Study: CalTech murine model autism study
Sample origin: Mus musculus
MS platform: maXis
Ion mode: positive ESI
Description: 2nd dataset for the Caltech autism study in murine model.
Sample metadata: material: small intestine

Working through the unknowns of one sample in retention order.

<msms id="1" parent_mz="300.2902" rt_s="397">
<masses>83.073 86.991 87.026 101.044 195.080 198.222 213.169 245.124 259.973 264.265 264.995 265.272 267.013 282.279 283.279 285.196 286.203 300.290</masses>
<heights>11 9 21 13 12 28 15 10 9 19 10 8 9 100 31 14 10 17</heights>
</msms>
Ion formula C18H38NO2+; adduct and structure open.

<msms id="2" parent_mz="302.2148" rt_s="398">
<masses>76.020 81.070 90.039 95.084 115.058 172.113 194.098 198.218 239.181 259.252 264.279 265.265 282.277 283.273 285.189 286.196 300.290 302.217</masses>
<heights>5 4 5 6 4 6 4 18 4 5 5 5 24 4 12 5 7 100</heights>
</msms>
Mass differences fit NH3 to 285.189.

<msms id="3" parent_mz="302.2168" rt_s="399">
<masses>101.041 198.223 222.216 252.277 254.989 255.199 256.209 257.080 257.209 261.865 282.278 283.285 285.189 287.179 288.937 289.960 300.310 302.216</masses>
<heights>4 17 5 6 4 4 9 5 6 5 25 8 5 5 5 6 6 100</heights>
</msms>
Ion formula probably C16H32NO2S+. This scan alone may not settle the call.

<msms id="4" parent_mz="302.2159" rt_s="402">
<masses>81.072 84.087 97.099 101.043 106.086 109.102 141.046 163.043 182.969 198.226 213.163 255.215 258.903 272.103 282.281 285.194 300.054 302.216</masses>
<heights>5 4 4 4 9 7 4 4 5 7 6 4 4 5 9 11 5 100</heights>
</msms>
Ion formula probably C16H32NO2S+. This scan alone may not settle the call.

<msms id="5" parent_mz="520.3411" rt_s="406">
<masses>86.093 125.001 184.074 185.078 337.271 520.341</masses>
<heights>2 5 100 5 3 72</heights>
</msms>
A weak lead: LPC 18:2, C26H50NO7P, [M+H]+. This scan alone may not settle the call. (p = 0.54)

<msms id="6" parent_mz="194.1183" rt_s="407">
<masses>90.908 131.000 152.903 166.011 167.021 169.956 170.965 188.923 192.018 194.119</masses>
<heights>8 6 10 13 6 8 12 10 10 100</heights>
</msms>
Ion formula probably C11H16NO2+. This scan alone may not settle the call.

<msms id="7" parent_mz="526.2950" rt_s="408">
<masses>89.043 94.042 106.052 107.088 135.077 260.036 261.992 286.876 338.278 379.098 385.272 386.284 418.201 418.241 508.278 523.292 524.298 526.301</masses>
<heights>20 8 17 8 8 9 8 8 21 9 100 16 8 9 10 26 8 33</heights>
<label>"" "" "" "" "" "" "" "" "" "" "C25H37O3+" "" "C19H33NO7P+" "" "C27H43NO6P+" "" "" ""</label>
</msms>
Ion formula probably C27H45NO7P+. (p = 0.58)

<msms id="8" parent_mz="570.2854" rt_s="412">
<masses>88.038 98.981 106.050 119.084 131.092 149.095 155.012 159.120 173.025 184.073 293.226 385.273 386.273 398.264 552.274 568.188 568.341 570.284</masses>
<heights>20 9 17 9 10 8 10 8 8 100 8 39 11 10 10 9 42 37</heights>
<label>"C3H6NO2+" "" "C3H8NO3+" "C9H11+" "" "C10H13O+" "" "" "" "C5H15NO4P+" "C22H29+" "" "" "" "C28H43NO8P+" "" "" "precursor"</label>
</msms>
A weak lead: LPS 22:6, C28H44NO9P, [M+H]+. (p = 0.64)

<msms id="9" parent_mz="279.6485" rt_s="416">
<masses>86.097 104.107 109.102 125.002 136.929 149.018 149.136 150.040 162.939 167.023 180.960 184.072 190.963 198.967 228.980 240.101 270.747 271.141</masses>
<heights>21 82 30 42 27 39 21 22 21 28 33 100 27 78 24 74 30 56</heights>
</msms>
Unknown.

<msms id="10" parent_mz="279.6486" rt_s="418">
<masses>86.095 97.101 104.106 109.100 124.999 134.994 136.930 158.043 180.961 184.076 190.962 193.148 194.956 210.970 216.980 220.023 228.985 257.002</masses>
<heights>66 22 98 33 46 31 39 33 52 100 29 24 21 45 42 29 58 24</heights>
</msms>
Not annotated.

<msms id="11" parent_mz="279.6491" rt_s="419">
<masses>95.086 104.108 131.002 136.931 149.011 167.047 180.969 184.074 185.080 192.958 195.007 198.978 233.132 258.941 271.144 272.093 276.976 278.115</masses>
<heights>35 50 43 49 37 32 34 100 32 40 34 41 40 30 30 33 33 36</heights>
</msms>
Unassigned.

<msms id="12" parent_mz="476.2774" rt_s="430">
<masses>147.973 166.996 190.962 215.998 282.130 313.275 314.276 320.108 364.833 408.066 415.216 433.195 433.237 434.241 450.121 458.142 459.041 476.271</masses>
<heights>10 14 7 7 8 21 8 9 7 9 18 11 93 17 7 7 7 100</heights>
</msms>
Ion formula probably C21H44NNaO7P+.

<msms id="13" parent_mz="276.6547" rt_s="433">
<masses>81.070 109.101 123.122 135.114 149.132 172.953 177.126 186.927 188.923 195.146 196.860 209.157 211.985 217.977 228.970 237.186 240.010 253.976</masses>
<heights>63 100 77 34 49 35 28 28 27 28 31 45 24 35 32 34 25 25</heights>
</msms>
Unassigned.

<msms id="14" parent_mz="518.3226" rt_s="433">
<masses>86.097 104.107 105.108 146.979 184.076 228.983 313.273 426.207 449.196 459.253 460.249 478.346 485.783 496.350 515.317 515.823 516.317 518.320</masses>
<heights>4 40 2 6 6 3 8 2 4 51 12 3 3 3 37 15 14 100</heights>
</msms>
Ion formula C24H50NNaO7P+; adduct and structure open. This scan alone may not settle the call.

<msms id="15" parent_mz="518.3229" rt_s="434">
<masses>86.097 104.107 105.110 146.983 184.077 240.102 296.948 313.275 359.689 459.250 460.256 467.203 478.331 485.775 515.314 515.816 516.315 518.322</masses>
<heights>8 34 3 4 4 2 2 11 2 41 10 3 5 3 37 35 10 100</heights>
<label>"C5H12N+" "C5H14NO+" "" "" "" "" "" "C19H37O3+" "" "C21H41NaO7P+" "" "" "C24H49NO6P+" "" "" "" "" "precursor"</label>
</msms>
Probably LPC 16:0, C24H50NO7P, as [M+Na]+. (p = 0.88)

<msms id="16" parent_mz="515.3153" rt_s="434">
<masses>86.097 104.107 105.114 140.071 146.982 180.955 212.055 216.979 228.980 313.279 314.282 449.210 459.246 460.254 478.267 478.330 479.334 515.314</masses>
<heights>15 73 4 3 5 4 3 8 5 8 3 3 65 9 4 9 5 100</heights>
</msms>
Not annotated.

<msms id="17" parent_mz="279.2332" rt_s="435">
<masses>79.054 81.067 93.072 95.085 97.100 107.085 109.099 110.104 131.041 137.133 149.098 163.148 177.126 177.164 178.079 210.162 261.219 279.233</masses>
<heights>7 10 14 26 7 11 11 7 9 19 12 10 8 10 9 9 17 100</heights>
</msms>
Ion formula C18H31O2+; adduct and structure open.

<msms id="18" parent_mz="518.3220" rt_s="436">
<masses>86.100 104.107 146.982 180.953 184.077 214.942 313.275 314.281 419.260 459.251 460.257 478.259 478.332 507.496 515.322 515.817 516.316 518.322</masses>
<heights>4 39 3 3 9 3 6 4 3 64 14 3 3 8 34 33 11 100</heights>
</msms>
Ion formula C24H50NNaO7P+; adduct and structure open. This scan alone may not settle the call.

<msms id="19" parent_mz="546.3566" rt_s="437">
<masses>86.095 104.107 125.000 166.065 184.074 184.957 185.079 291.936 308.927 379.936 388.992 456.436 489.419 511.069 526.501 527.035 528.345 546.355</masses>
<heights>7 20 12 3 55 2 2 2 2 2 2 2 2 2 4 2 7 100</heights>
<label>"C5H12N+" "C5H14NO+" "C2H6O4P+" "C12H8N+" "" "" "" "" "" "" "" "" "" "" "" "" "C28H51NO6P+" "precursor"</label>
</msms>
C28H53NO7P+; most likely C28H52NO7P as [M+H]+. No structure assigned. (p = 0.93)

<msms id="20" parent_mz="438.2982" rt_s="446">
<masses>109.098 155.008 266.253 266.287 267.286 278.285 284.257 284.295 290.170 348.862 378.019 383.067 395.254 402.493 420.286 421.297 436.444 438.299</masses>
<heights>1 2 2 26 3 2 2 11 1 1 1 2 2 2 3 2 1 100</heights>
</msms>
Ion formula C21H45NO6P+; adduct and structure open.

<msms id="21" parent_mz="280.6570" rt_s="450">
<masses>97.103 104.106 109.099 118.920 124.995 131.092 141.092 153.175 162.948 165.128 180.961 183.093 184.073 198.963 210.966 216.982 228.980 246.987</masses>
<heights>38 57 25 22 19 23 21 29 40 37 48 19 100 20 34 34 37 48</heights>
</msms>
Reads as inorganic or metal-containing ion. This scan alone may not settle the call. (p = 0.54)

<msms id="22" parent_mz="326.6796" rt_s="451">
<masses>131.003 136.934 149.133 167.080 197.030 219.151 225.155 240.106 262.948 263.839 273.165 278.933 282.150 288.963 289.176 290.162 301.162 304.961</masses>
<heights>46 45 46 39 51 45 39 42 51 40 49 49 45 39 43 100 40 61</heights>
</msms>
Not annotated.

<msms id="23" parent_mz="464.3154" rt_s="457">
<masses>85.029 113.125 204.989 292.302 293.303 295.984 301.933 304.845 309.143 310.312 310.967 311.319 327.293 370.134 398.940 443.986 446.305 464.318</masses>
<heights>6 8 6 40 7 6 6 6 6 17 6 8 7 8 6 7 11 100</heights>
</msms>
Mass differences fit H2O to 446.305. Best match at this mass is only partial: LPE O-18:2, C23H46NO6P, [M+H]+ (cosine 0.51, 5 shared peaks).

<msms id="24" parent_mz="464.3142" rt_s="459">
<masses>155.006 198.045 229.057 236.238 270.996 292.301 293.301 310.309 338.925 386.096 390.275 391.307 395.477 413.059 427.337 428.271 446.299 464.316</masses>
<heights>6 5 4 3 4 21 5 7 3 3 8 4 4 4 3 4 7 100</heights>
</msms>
A weak lead: LPE O-18:2, C23H46NO6P, [M+H]+.

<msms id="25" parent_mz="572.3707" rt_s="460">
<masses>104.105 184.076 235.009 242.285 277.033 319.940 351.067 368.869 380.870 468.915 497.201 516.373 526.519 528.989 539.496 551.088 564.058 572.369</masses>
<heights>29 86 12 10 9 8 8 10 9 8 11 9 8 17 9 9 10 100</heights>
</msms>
Ion formula probably C30H55NO7P+.
